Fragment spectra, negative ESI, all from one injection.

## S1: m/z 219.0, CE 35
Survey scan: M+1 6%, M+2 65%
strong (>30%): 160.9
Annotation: Best ion formula, uncertain: C8H5Cl2O3-. This scan alone may not settle the call. It comes off at 20.8 min.

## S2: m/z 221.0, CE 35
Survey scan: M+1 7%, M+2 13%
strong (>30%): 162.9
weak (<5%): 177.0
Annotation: Best ion formula, uncertain: C8H5Cl2O3-. What was isolated is the M+2 isotope of that ion. It comes off at 20.8 min.

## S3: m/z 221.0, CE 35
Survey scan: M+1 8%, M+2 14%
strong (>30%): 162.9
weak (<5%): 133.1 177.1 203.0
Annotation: The ion is C8H5Cl2O3-. What was isolated is the M+2 isotope of that ion. It comes off at 21.7 min.

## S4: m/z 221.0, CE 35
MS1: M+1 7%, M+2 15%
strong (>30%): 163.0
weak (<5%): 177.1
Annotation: The ion is C8H5Cl2O3-. What was isolated is the M+2 isotope of that ion. It comes off at 20.8 min.

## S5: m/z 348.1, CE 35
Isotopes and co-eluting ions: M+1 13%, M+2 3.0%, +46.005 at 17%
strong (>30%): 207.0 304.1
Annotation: [M-H]- of C16H19N3O4S; a weak lead is Ampicillin, CC1(C)SC2C(NC(=O)C(N)c3ccccc3)C(=O)N2C1C(=O)O or something close to it. This scan alone may not settle the call. It comes off at 20.9 min.
Possible structures for C16H19N3O4S [M-H]- (probability): Ampicillin, CC1(C)SC2C(NC(=O)C(N)c3ccccc3)C(=O)N2C1C(=O)O, p=0.56; CC1(C)SC2CN(NC(=O)Cc3ccccc3)C(=O)N2C1C(=O)O, p=0.06; Penicillin T, CC1(C)SC2C(NC(=O)Cc3ccc(N)cc3)C(=O)N2C1C(=O)O, p=0.06; cephradine, CC1=C(C(=O)O)N2C(=O)C(NC(=O)C(N)C3=CCC=CC3)C2SC1, p=0.04; none of these, p=0.28

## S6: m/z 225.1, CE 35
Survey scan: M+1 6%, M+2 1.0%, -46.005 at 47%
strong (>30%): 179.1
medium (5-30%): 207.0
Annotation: Best ion formula, uncertain: C7H13O8-. Another ion of the same compound would help confirm this. It comes off at 20.8 min.

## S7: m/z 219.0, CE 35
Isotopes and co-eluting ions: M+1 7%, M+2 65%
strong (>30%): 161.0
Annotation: Best ion formula, uncertain: C8H5Cl2O3-. This scan alone may not settle the call. It comes off at 21.7 min.

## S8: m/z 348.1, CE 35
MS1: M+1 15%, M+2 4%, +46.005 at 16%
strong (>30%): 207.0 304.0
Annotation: [M-H]- of C16H19N3O4S; a weak lead is Ampicillin, CC1(C)SC2C(NC(=O)C(N)c3ccccc3)C(=O)N2C1C(=O)O or something close to it. This scan alone may not settle the call. It comes off at 21.6 min.
Possible structures for C16H19N3O4S [M-H]- (probability): Ampicillin, CC1(C)SC2C(NC(=O)C(N)c3ccccc3)C(=O)N2C1C(=O)O, p=0.56; CC1(C)SC2CN(NC(=O)Cc3ccccc3)C(=O)N2C1C(=O)O, p=0.06; Penicillin T, CC1(C)SC2C(NC(=O)Cc3ccc(N)cc3)C(=O)N2C1C(=O)O, p=0.06; cephradine, CC1=C(C(=O)O)N2C(=O)C(NC(=O)C(N)C3=CCC=CC3)C2SC1, p=0.04; none of these, p=0.28

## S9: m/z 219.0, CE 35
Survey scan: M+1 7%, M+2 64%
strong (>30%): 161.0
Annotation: Best ion formula, uncertain: C8H5Cl2O3-. It comes off at 20.8 min.

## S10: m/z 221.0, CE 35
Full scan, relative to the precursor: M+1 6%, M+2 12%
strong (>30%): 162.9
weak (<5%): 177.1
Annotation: The ion is C8H5Cl2O3-. What was isolated is the M+2 isotope of that ion. It comes off at 20.7 min.

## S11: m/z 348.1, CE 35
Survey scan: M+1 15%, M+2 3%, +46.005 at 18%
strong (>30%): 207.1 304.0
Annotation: [M-H]- of C16H19N3O4S; a weak lead is Ampicillin, CC1(C)SC2C(NC(=O)C(N)c3ccccc3)C(=O)N2C1C(=O)O or something close to it. It comes off at 20.7 min.
Possible structures for C16H19N3O4S [M-H]- (probability): Ampicillin, CC1(C)SC2C(NC(=O)C(N)c3ccccc3)C(=O)N2C1C(=O)O, p=0.32; none of these, p=0.68

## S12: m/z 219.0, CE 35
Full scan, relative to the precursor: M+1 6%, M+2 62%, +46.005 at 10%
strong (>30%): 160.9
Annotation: The ion is C8H5Cl2O3-. This scan alone may not settle the call. It comes off at 21.5 min.

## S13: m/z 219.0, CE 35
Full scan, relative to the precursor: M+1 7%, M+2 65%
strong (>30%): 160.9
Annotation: The ion is C8H5Cl2O3-. This scan alone may not settle the call. It comes off at 21.7 min.

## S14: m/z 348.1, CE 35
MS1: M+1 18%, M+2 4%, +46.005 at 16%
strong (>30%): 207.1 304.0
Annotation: [M-H]- of C16H19N3O4S; a weak lead is Ampicillin, CC1(C)SC2C(NC(=O)C(N)c3ccccc3)C(=O)N2C1C(=O)O or something close to it. This scan alone may not settle the call. It comes off at 20.9 min.
Possible structures for C16H19N3O4S [M-H]- (probability): Ampicillin, CC1(C)SC2C(NC(=O)C(N)c3ccccc3)C(=O)N2C1C(=O)O, p=0.68; Penicillin T, CC1(C)SC2C(NC(=O)Cc3ccc(N)cc3)C(=O)N2C1C(=O)O, p=0.03; none of these, p=0.29

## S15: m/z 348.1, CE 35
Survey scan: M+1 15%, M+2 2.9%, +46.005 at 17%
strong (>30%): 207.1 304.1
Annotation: [M-H]- of C16H19N3O4S; a weak lead is Ampicillin, CC1(C)SC2C(NC(=O)C(N)c3ccccc3)C(=O)N2C1C(=O)O or something close to it. This scan alone may not settle the call. It comes off at 20.8 min.
Possible structures for C16H19N3O4S [M-H]- (probability): Ampicillin, CC1(C)SC2C(NC(=O)C(N)c3ccccc3)C(=O)N2C1C(=O)O, p=0.56; CC1(C)SC2CN(NC(=O)Cc3ccccc3)C(=O)N2C1C(=O)O, p=0.06; Penicillin T, CC1(C)SC2C(NC(=O)Cc3ccc(N)cc3)C(=O)N2C1C(=O)O, p=0.06; cephradine, CC1=C(C(=O)O)N2C(=O)C(NC(=O)C(N)C3=CCC=CC3)C2SC1, p=0.04; none of these, p=0.28

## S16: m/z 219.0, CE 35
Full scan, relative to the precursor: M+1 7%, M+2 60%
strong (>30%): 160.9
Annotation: The ion is C8H5Cl2O3-. This scan alone may not settle the call. It comes off at 20.9 min.

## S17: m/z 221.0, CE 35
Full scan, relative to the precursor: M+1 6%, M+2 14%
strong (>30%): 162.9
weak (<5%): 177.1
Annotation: Best ion formula, uncertain: C8H5Cl2O3-. What was isolated is the M+2 isotope of that ion. It comes off at 20.8 min.

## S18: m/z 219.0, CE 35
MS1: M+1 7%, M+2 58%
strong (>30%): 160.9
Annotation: Best ion formula, uncertain: C8H5Cl2O3-. This scan alone may not settle the call. It comes off at 20.9 min.

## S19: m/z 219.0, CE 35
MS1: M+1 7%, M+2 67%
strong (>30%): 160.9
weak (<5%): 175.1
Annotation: Best ion formula, uncertain: C8H5Cl2O3-. It comes off at 21.7 min.

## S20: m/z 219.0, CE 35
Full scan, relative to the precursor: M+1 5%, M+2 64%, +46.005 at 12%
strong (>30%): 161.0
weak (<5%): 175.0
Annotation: Tentatively 2,4-Dichlorophenoxyacetic acid, O=C(O)COc1ccc(Cl)cc1Cl (C8H6Cl2O3, [M-H]-). It comes off at 20.9 min.
Possible structures for C8H6Cl2O3 [M-H]- (probability): 2,4-Dichlorophenoxyacetic acid, O=C(O)COc1ccc(Cl)cc1Cl, p=0.56; none of these, p=0.44

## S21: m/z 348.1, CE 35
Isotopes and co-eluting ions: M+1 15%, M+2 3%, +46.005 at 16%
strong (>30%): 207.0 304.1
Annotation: [M-H]- of C16H19N3O4S; a weak lead is Ampicillin, CC1(C)SC2C(NC(=O)C(N)c3ccccc3)C(=O)N2C1C(=O)O or something close to it. This scan alone may not settle the call. It comes off at 21.5 min.
Possible structures for C16H19N3O4S [M-H]- (probability): Ampicillin, CC1(C)SC2C(NC(=O)C(N)c3ccccc3)C(=O)N2C1C(=O)O, p=0.56; CC1(C)SC2CN(NC(=O)Cc3ccccc3)C(=O)N2C1C(=O)O, p=0.06; Penicillin T, CC1(C)SC2C(NC(=O)Cc3ccc(N)cc3)C(=O)N2C1C(=O)O, p=0.06; cephradine, CC1=C(C(=O)O)N2C(=O)C(NC(=O)C(N)C3=CCC=CC3)C2SC1, p=0.04; none of these, p=0.28

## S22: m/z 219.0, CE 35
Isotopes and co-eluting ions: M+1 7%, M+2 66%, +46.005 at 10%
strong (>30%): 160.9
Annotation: Best ion formula, uncertain: C8H5Cl2O3-. This scan alone may not settle the call. It comes off at 20.7 min.

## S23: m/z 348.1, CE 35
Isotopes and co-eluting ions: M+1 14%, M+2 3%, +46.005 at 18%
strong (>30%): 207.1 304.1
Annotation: [M-H]- of C16H19N3O4S; a weak lead is Ampicillin, CC1(C)SC2C(NC(=O)C(N)c3ccccc3)C(=O)N2C1C(=O)O or something close to it. This scan alone may not settle the call. It comes off at 20.9 min.
Possible structures for C16H19N3O4S [M-H]- (probability): Ampicillin, CC1(C)SC2C(NC(=O)C(N)c3ccccc3)C(=O)N2C1C(=O)O, p=0.68; Penicillin T, CC1(C)SC2C(NC(=O)Cc3ccc(N)cc3)C(=O)N2C1C(=O)O, p=0.03; none of these, p=0.29

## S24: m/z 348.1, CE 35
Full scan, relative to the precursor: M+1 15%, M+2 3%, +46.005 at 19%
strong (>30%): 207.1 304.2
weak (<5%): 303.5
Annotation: [M-H]- of C16H19N3O4S; a weak lead is Ampicillin, CC1(C)SC2C(NC(=O)C(N)c3ccccc3)C(=O)N2C1C(=O)O or something close to it. It comes off at 20.8 min.
Possible structures for C16H19N3O4S [M-H]- (probability): Ampicillin, CC1(C)SC2C(NC(=O)C(N)c3ccccc3)C(=O)N2C1C(=O)O, p=0.32; none of these, p=0.68

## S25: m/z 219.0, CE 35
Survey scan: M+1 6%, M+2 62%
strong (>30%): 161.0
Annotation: Tentatively 2,4-Dichlorophenoxyacetic acid, O=C(O)COc1ccc(Cl)cc1Cl (C8H6Cl2O3, [M-H]-). It comes off at 21.6 min.

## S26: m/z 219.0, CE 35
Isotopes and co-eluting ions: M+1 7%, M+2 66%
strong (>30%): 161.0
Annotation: The ion is C8H5Cl2O3-. It comes off at 21.7 min.

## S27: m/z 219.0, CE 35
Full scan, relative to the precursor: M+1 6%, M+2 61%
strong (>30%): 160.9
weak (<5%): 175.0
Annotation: Best ion formula, uncertain: C8H5Cl2O3-. It comes off at 20.8 min.

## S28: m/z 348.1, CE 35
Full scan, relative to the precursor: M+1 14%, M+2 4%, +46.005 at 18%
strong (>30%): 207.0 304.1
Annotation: [M-H]- of C16H19N3O4S; a weak lead is Ampicillin, CC1(C)SC2C(NC(=O)C(N)c3ccccc3)C(=O)N2C1C(=O)O or something close to it. This scan alone may not settle the call. It comes off at 21.6 min.
Possible structures for C16H19N3O4S [M-H]- (probability): Ampicillin, CC1(C)SC2C(NC(=O)C(N)c3ccccc3)C(=O)N2C1C(=O)O, p=0.56; CC1(C)SC2CN(NC(=O)Cc3ccccc3)C(=O)N2C1C(=O)O, p=0.06; Penicillin T, CC1(C)SC2C(NC(=O)Cc3ccc(N)cc3)C(=O)N2C1C(=O)O, p=0.06; cephradine, CC1=C(C(=O)O)N2C(=O)C(NC(=O)C(N)C3=CCC=CC3)C2SC1, p=0.04; none of these, p=0.28

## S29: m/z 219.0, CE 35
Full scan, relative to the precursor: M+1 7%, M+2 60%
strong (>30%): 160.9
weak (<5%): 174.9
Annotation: Best ion formula, uncertain: C8H5Cl2O3-. It comes off at 20.7 min.

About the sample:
Listed for the study as a whole: Jatropha curcas, blank sample
Mass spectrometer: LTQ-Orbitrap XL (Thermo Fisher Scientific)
Sample metadata: dev stage: stage 4; tissue: fruit; organism: Jatropha curcas
Data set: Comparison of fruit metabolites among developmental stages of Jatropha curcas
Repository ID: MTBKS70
